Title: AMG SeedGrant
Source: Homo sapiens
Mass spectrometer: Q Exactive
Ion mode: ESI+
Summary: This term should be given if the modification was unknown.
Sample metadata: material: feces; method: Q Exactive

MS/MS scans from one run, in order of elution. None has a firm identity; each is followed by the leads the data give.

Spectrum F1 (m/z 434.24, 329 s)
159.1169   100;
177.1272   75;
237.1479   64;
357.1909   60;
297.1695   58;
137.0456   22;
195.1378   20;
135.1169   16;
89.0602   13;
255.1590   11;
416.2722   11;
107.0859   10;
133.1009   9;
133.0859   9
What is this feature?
By mass alone: 159.1169 C12H15+, 135.1169 C10H15+, 107.0859 C8H11+, 89.0602 C4H9O2+.

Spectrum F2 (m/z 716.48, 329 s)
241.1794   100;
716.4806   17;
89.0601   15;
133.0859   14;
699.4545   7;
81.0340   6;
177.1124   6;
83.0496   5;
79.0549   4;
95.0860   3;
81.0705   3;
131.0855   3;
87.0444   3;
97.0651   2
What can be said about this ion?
By mass alone: 89.0601 C4H9O2+, 81.0340 C5H5O+. Often a marker: 89.0601 (polyethylene glycol unit); isomers are possible.

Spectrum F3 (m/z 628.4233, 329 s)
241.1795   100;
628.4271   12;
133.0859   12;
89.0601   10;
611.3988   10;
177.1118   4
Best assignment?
By mass alone: 89.0601 C4H9O2+.

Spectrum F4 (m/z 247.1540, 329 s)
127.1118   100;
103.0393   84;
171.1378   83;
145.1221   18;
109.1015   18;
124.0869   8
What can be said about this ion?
By mass alone: 109.1015 C8H13+, 103.0393 C4H7O3+.

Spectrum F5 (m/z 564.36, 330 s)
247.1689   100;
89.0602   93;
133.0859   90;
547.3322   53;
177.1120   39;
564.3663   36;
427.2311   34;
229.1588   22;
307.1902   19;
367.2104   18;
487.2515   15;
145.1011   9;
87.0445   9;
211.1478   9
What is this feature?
By mass alone: 145.1011 C11H13+, 89.0602 C4H9O2+, 87.0445 C4H7O2+. Often a marker: 89.0602 (polyethylene glycol unit); isomers are possible. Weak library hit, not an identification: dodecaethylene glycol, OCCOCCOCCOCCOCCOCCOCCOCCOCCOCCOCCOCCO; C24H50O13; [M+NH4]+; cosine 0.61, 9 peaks.

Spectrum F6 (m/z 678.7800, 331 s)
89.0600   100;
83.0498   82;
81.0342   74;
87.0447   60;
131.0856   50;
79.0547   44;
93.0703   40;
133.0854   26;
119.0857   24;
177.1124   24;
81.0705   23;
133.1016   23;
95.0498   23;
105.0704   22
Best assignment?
By mass alone: 131.0856 C10H11+, 119.0857 C9H11+, 105.0704 C8H9+, 95.0498 C6H7O+, 93.0703 C7H9+, 89.0600 C4H9O2+, 87.0447 C4H7O2+, 83.0498 C5H7O+, 81.0705 C6H9+, 81.0342 C5H5O+, 79.0547 C6H7+. Often a marker: 89.0600 (polyethylene glycol unit); isomers are possible.

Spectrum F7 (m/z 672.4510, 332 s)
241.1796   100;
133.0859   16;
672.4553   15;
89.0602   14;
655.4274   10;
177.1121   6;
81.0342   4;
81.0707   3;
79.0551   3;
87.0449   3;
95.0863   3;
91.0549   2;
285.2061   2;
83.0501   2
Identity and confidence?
By mass alone: 89.0602 C4H9O2+.

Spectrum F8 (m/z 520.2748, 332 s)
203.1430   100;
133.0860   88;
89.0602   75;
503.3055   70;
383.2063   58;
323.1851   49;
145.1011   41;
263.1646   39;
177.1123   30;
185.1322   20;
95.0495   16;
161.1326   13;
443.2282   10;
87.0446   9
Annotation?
By mass alone: 161.1326 C12H17+, 145.1011 C11H13+, 95.0495 C6H7O+, 89.0602 C4H9O2+, 87.0446 C4H7O2+. Often a marker: 89.0602 (polyethylene glycol unit); isomers are possible.
